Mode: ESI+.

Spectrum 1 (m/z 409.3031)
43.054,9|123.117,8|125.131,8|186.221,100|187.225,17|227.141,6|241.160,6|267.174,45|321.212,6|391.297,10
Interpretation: By mass alone: 123.117 C9H15+, 43.054 C3H7+. Observed at 508 s.

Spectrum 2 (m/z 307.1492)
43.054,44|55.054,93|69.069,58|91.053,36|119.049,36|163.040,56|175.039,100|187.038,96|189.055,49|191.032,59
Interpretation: By mass alone: 91.053 C7H7+, 69.069 C5H9+, 55.054 C4H7+, 43.054 C3H7+. Possible markers: 91.053 (benzyl or tropylium). Observed at 508 s.

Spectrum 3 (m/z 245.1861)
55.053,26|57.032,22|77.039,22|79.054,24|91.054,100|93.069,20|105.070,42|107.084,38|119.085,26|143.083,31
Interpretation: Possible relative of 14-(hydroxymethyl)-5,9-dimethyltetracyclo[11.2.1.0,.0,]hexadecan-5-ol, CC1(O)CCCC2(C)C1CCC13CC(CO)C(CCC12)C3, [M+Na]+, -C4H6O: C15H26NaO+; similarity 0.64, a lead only. Formula candidates: C12H25N2O3+ (score 0.17, explains 70%). By mass alone: 93.069 C7H9+, 79.054 C6H7+, 55.053 C4H7+. Observed at 506 s.

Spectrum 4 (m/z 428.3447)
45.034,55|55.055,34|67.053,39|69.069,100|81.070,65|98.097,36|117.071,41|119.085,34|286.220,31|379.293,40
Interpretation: By mass alone: 119.085 C9H11+, 98.097 C6H12N+, 81.070 C6H9+, 69.069 C5H9+, 55.055 C4H7+, 45.034 C2H5O+. Observed at 507 s.

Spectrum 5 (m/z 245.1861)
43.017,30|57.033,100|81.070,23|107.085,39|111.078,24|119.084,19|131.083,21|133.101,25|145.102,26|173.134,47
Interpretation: By mass alone: 107.085 C8H11+, 81.070 C6H9+, 57.033 C3H5O+, 43.017 C2H3O+. Observed at 506 s.

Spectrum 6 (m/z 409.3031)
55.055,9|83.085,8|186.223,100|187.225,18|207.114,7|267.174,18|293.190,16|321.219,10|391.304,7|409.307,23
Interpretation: By mass alone: 83.085 C6H11+, 55.055 C4H7+. Observed at 508 s.

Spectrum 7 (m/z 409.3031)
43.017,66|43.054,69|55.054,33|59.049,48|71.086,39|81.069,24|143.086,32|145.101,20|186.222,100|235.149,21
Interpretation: Formula candidates: C23H41N2O4+ (score 0.16, explains 81%). By mass alone: 145.101 C11H13+, 143.086 C11H11+, 81.069 C6H9+, 71.086 C5H11+, 59.049 C3H7O+, 55.054 C4H7+, 43.054 C3H7+, 43.017 C2H3O+. Observed at 507 s.

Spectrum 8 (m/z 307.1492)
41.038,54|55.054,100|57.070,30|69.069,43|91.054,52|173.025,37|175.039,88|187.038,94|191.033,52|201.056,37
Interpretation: Best ion formula, uncertain: C15H24NaO5+. The call may need more than this one scan. Estimated probability 0.59. Observed at 507 s.
Annotated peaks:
- m/z 91.054 C7H7+
- m/z 69.069 C5H9+
- m/z 57.070 C4H9+
- m/z 55.054 C4H7+
- m/z 41.038 C3H5+

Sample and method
Sample origin: Penicillium atrosanguineum
Instrument: 6545 Q-TOF LC/MS
Preparation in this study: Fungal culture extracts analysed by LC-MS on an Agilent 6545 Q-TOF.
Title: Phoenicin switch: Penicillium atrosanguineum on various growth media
